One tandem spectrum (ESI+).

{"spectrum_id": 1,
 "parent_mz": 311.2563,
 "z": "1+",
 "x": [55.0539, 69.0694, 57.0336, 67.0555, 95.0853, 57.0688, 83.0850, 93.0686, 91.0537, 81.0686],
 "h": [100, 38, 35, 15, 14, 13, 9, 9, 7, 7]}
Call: By mass alone: 95.0853 C7H11+, 91.0537 C7H7+, 83.0850 C6H11+, 69.0694 C5H9+, 57.0336 C3H5O+, 55.0539 C4H7+. It comes off at 10.5 min.

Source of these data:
Listed for the study as a whole: bacterial community associated with wheatgrass, Agropyron cristatum
Mass spectrometer: Agilent iFunnel 6550 Q-ToF LC/MS System
Study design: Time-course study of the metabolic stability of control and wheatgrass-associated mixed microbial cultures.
Sample: material: mixed microbial culture
Study: Metabolic output from Wheatgrass Mixed Microbial Culture
Repository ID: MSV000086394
